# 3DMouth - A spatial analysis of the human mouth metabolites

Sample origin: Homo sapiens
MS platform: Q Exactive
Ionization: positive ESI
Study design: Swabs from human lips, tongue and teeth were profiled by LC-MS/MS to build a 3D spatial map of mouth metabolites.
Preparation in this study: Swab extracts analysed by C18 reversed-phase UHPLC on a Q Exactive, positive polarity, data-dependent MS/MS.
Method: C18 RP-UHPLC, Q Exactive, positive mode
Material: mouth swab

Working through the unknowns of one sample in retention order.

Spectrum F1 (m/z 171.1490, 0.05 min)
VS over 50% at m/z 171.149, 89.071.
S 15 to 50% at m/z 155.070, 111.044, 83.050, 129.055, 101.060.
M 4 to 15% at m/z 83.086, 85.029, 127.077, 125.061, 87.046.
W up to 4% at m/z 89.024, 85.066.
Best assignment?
Ion formula probably C9H19N2O+.

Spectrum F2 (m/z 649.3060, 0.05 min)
VS over 50% at m/z 155.070.
S 15 to 50% at m/z 217.107 [C10H17O5+], 173.083, 649.305 [C30H49O15+ precursor].
M 4 to 15% at m/z 111.046 [C6H7O2+], 156.076.
W up to 4% at m/z 83.050, 605.289, 129.056, 433.214, 218.114, 127.076, 568.565, 501.307.
What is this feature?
Ion formula probably C30H49O15+. (p = 0.66).
Candidates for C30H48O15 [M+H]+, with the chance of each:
O=C1CCCCC(=O)OCCOCCOC(=O)CCCCC(=O)OCCOCCOC(=O)CCCCC(=O)OCCOCCO1 (in silico) 22%
other 78%

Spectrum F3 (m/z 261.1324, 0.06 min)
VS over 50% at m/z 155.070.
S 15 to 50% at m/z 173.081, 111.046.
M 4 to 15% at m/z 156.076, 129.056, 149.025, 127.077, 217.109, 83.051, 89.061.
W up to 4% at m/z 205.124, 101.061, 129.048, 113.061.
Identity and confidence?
Likely magnesium adduct ion: MgC12H19N3O2+. (p = 0.65)

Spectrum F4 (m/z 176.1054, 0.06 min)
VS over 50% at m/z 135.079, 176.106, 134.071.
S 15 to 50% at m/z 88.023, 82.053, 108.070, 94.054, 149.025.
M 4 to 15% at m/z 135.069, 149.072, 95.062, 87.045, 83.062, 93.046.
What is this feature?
Ion formula probably C11H14NO+. This scan alone may not settle the call.

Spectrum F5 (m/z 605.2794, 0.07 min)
VS over 50% at m/z 155.070.
S 15 to 50% at m/z 217.107 [C10H17O5+], 173.083.
M 4 to 15% at m/z 111.045 [C6H7O2+], 287.286, 180.145, 348.656, 263.900.
What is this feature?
Ion formula probably C28H45O14+. (p = 0.75)

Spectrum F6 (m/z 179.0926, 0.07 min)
VS over 50% at m/z 137.082 [C6H9N4+ loss of C2H2O].
S 15 to 50% at m/z 179.093 [C8H11N4O+ precursor], 95.061 [C5H7N2+ loss of C3H4N2O].
W up to 4% at m/z 88.023, 137.061, 138.087, 120.056, 81.034, 99.093, 135.083, 105.070, 93.047.
What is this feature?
Ion C8H11N4O+, likely [M+H]+ of C8H10N4O; structure open. (p = 0.89)

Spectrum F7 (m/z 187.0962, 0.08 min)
VS over 50% at m/z 187.097 [C9H15O4+ precursor], 155.070, 88.022.
S 15 to 50% at m/z 85.029 [C4H5O2+], 99.045 [C5H7O2+ loss of C4H8O2], 111.044 [C6H7O2+ loss of C3H8O2], 129.056 [C6H9O3+ loss of C3H6O], 145.051 [C6H9O4+ loss of C3H6], 83.051 [C5H7O+].
M 4 to 15% at m/z 83.087 [C6H11+], 171.068, 89.025, 101.061 [C5H9O2+ loss of C4H6O2], 127.076 [C7H11O2+ loss of C2H4O2].
Best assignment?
Ion C9H15O4+, likely [M+H]+ of C9H14O4; structure open. (p = 0.72).
Candidates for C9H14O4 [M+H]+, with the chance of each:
4-(1-methoxyethoxy)-2,5-dimethylfuran-3-one, COC(C)OC1=C(C)OC(C)C1=O 16%
other 84%

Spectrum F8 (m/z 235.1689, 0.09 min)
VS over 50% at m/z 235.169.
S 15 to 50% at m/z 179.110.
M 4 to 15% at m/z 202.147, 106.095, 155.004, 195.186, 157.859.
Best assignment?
The ion is C15H23O2+. This scan alone may not settle the call.

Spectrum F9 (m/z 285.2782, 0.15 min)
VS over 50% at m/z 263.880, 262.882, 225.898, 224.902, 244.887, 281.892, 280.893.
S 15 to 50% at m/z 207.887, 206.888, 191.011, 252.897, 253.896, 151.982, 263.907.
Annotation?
Reads as inorganic or metal-containing ion. (p = 0.80)

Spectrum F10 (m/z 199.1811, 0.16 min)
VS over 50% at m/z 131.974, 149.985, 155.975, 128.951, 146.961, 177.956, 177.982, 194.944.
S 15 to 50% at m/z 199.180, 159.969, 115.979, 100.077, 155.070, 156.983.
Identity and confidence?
Reads as inorganic or metal-containing ion. This scan alone may not settle the call. (p = 0.78)

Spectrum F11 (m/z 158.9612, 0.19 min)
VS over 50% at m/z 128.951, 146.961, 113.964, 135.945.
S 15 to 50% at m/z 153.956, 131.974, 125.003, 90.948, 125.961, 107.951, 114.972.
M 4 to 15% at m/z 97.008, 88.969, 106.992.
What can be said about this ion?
Reads as inorganic or metal-containing ion. (p = 0.80)

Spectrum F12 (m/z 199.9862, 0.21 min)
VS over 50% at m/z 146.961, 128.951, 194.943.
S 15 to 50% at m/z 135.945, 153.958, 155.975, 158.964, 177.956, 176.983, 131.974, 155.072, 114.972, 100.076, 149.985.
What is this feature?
Reads as inorganic or metal-containing ion. (p = 0.80)

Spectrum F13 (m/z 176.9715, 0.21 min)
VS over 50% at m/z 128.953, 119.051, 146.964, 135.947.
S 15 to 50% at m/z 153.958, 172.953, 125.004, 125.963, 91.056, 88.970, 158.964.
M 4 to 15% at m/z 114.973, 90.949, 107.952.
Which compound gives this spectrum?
Reads as inorganic or metal-containing ion. (p = 0.80)

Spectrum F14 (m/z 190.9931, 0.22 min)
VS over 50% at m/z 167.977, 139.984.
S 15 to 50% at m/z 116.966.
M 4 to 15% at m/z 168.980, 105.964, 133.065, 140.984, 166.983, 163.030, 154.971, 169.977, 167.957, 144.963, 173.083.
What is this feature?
Reads as inorganic or metal-containing ion. (p = 0.80)

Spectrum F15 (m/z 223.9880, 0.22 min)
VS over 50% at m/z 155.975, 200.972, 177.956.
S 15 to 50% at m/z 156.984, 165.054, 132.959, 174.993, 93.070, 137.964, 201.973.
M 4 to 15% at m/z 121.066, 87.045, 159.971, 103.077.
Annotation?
Reads as inorganic or metal-containing ion. (p = 0.80)

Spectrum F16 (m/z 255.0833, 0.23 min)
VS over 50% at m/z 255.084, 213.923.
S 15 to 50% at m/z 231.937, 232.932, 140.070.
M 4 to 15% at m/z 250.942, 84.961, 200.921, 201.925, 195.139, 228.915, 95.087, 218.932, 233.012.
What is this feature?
Ion formula probably C10H16NaO6+. This ion alone may not settle the call. Some main peaks are unassigned, so the spectrum may be mixed.

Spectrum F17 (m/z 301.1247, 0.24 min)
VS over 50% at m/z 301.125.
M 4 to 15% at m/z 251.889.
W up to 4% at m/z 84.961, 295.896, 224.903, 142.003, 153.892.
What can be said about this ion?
Ion formula probably C12H22NaO7+. This scan alone may not settle the call.

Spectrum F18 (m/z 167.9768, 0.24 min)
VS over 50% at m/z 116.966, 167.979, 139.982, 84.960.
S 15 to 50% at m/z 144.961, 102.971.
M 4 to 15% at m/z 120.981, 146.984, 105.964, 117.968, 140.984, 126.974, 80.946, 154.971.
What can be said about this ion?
Reads as inorganic or metal-containing ion. (p = 0.80)

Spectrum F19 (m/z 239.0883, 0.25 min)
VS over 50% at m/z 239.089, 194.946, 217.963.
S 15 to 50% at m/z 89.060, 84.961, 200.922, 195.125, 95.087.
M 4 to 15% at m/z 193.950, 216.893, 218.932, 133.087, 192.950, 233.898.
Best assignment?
Ion formula probably C10H16NaO5+. This ion alone may not settle the call. Some main peaks are unassigned, so the spectrum may be mixed.

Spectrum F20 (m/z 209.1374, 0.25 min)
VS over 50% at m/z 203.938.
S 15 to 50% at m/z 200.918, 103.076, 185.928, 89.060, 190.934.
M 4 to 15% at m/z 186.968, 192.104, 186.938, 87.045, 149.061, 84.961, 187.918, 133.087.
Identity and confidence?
The ion is C9H21O5+. Some main peaks are unassigned, so the spectrum may be mixed.

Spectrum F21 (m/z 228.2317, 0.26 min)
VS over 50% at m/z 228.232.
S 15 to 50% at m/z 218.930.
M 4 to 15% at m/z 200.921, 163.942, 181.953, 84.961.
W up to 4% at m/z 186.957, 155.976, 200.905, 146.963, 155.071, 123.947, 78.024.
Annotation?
Ion formula probably C14H30NO+. This scan alone may not settle the call.

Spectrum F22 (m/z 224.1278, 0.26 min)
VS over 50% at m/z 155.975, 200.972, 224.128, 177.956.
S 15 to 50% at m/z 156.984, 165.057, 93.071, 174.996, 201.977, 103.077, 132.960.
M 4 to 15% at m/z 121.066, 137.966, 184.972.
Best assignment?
The ion is C12H18NO3+. This scan alone may not settle the call. Some main peaks are unassigned, so the spectrum may be mixed.

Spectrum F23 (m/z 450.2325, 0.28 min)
VS over 50% at m/z 433.207 [C20H33O10+ loss of NH3], 155.070.
S 15 to 50% at m/z 434.210, 173.083 [C8H13O4+], 217.111.
M 4 to 15% at m/z 156.075, 389.187, 111.045 [C6H7O2+].
W up to 4% at m/z 119.085, 159.838, 132.903, 117.898, 240.822, 413.386.
Identity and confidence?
Likely 1,4,7,14,17,20-hexaoxacyclohexacosane-8,13,21,26-tetrone, O=C1CCCCC(=O)OCCOCCOC(=O)CCCCC(=O)OCCOCCO1 (C20H32O10, [M+NH4]+). (p = 0.72).
Candidates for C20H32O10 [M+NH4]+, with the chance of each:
1,4,7,14,17,20-hexaoxacyclohexacosane-8,13,21,26-tetrone, O=C1CCCCC(=O)OCCOCCOC(=O)CCCCC(=O)OCCOCCO1 72%
other 28%

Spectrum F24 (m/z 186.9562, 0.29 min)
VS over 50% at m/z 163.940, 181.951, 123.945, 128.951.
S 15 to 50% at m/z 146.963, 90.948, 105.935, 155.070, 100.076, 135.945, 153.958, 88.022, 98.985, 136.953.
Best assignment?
Reads as inorganic or metal-containing ion. (p = 0.80)

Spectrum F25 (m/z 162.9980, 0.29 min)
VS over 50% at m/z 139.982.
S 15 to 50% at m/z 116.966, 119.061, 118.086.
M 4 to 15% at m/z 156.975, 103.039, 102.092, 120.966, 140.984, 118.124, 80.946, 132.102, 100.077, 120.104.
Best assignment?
Reads as inorganic or metal-containing ion. (p = 0.80)

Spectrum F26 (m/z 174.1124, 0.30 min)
VS over 50% at m/z 174.112 [C8H16NO3+ precursor].
S 15 to 50% at m/z 100.076 [C5H10NO+ loss of C3H6O2], 114.092 [C6H12NO+ loss of C2H4O2], 115.099.
M 4 to 15% at m/z 159.076.
W up to 4% at m/z 116.071 [C5H10NO2+ loss of C3H6O], 113.071, 102.092 [C5H12NO+ loss of C3H4O2], 146.081 [C6H12NO3+ loss of C2H4], 151.937, 111.044, 130.097, 155.070, 158.092.
What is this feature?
Ion C8H16NO3+, likely [M+H]+ of C8H15NO3; structure open. (p = 0.71).
Candidates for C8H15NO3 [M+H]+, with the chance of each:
CC(=O)CC(C)NC(C)C(=O)O 13%
other 87%

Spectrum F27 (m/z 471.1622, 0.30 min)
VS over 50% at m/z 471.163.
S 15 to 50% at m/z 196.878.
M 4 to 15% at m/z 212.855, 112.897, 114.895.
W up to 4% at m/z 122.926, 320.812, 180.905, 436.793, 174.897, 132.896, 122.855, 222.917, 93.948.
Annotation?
The ion is C20H32KO10+. This ion alone may not settle the call.

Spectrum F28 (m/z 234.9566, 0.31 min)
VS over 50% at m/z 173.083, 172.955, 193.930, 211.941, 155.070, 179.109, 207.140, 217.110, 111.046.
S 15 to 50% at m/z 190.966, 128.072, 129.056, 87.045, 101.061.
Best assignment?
Precursor loses CO2 to 190.966.

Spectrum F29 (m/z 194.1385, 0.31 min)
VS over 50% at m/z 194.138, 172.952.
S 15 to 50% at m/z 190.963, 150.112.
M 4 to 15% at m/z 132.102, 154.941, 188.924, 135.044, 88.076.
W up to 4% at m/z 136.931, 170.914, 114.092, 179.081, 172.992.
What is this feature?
Ion C8H20NO4+, likely [M+H]+ of C8H19NO4; structure open.
